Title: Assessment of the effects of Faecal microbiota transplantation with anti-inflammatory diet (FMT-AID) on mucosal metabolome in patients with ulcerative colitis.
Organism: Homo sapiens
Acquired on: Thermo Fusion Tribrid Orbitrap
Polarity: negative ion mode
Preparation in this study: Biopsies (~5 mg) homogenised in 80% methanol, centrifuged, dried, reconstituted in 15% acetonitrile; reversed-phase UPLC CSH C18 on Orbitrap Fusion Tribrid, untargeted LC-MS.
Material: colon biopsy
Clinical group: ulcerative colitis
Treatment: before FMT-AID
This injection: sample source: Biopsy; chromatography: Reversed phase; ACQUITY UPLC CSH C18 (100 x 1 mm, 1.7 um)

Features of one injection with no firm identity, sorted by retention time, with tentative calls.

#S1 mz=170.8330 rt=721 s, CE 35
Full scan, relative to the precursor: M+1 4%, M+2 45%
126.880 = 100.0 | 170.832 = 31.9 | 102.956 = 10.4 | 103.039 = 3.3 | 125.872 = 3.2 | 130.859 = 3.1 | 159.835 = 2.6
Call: Reads as inorganic or metal-containing ion. A better scan would help confirm this.

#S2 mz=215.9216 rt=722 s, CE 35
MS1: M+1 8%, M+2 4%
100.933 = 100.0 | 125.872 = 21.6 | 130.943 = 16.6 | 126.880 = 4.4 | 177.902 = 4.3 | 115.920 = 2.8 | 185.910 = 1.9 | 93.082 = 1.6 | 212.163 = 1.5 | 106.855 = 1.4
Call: Reads as inorganic or metal-containing ion.

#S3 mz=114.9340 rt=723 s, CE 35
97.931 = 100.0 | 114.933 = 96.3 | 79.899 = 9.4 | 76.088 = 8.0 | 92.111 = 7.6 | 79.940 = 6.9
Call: Reads as inorganic or metal-containing ion.

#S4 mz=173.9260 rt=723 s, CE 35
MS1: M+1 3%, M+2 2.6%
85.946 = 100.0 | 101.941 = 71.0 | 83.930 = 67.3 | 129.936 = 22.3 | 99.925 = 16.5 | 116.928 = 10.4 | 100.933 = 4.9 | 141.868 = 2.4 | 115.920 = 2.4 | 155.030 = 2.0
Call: Reads as inorganic or metal-containing ion.

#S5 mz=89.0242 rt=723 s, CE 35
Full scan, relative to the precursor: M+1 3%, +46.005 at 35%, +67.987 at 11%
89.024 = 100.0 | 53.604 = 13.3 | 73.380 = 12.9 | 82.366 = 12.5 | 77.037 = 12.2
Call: The ion is C3H5O3-. A better scan would help confirm this.

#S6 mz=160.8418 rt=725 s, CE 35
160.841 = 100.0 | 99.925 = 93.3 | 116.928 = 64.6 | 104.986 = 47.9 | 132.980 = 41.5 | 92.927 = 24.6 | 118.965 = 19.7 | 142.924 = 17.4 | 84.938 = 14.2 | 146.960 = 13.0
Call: Reads as inorganic or metal-containing ion.

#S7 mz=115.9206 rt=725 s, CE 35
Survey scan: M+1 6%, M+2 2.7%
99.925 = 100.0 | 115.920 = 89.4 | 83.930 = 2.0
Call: Reads as inorganic or metal-containing ion. A better scan would help confirm this.

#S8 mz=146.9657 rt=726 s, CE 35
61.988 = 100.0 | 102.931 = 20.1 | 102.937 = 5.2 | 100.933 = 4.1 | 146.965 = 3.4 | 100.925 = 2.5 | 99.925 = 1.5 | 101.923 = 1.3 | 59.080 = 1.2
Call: Reads as inorganic or metal-containing ion. A better scan would help confirm this.

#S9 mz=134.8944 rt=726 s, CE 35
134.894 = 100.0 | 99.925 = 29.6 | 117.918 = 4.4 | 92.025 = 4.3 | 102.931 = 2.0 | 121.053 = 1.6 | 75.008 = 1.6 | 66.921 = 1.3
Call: Reads as inorganic or metal-containing ion.

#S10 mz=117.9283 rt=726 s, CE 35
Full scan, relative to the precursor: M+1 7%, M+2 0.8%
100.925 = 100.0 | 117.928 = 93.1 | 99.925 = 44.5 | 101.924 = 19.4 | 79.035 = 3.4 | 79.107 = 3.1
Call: Reads as inorganic or metal-containing ion. A better scan would help confirm this.

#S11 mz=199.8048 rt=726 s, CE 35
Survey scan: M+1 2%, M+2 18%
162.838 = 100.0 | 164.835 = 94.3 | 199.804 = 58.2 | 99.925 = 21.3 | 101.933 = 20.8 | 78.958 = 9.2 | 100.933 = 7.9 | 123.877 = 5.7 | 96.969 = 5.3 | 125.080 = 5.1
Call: Reads as inorganic or metal-containing ion.

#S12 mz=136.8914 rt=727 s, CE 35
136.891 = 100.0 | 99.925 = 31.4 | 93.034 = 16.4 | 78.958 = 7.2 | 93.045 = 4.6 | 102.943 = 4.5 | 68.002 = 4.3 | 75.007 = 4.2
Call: Reads as inorganic or metal-containing ion. A better scan would help confirm this. The spectrum may be mixed.

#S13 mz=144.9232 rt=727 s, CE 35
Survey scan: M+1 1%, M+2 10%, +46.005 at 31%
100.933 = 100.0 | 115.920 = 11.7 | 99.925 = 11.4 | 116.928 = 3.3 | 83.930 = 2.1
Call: Reads as inorganic or metal-containing ion.

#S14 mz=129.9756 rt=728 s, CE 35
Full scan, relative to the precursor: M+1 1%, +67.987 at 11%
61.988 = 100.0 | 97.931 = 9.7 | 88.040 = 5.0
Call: Reads as inorganic or metal-containing ion. A better scan would help confirm this.

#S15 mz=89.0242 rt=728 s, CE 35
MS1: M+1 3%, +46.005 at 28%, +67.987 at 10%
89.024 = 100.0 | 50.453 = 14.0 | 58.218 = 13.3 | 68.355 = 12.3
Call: The ion is C3H5O3-. A better scan would help confirm this.
